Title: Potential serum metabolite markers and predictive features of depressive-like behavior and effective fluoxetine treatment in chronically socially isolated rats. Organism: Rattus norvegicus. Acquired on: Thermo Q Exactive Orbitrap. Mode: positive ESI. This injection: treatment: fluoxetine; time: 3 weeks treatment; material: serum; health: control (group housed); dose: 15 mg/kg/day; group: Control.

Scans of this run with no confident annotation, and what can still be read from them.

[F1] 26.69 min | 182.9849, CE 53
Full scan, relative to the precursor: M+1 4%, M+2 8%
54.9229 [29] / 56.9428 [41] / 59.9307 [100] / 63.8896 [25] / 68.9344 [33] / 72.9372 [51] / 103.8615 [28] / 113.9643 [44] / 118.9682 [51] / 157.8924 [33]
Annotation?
Likely inorganic or metal-containing ion. Confidence 0.80.

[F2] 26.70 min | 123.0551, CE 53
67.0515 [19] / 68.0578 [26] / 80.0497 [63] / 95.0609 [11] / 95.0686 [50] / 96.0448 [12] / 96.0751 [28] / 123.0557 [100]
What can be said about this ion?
Nicotinamide, NC(=O)c1cccnc1; C6H6N2O, [M+H]+. No standard was run. The spectrum may be mixed.

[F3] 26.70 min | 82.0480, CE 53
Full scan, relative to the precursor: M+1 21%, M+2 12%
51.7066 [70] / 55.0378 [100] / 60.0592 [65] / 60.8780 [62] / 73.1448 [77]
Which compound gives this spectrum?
Ion formula C4H5N2+; adduct and structure open. The selected precursor is its M+1 isotope peak.

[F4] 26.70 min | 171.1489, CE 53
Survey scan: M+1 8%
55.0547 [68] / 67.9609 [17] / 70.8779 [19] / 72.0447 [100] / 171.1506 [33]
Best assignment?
Fragments: 72.0447 C3H6NO+, 55.0547 C4H7+. Likely formula C9H18N2O ([M+H]+, ion C9H19N2O+). Confidence 0.74.
Candidates for C9H18N2O [M+H]+, with the chance of each: 3-Cyclohexyl-1,1-dimethylurea, CN(C)C(=O)NC1CCCCC1: 0.25 | something else: 0.75

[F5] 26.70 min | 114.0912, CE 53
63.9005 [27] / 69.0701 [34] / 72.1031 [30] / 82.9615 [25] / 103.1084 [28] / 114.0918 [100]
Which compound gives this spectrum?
Ion formula C6H12NO+; adduct and structure open. The spectrum may be mixed.

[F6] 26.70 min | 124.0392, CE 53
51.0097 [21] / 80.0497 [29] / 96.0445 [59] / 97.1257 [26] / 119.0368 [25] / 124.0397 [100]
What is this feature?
Fragment formulas: 96.0445 C5H6NO+, 80.0497 C5H6N+. Likely formula C6H5NO2 ([M+H]+, ion C6H6NO2+). Likely class: Pyridines and derivatives. Confidence 0.88. The spectrum may be mixed.
Candidates for C6H5NO2 [M+H]+, with the chance of each: nicotinic acid, O=C(O)c1cccnc1: 0.48 | Isonicotinic acid, O=C(O)c1ccncc1: 0.23 | 2-Hydroxy-4-imino-2,5-cyclohexadienone, NC1=CC(=O)C(=O)C=C1: 0.03 | something else: 0.26

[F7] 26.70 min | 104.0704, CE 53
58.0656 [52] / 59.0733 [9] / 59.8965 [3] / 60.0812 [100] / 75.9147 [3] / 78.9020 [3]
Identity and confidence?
Assigned ions: 60.0812 C3H10N+, 58.0656 C3H8N+. Likely formula C4H9NO2 ([M+H]+, ion C4H10NO2+). Confidence 0.74. The spectrum may be mixed.

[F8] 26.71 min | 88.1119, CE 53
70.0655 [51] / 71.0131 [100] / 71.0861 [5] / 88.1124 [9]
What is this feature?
Ion formula C5H14N+; adduct and structure open. The spectrum may be mixed.
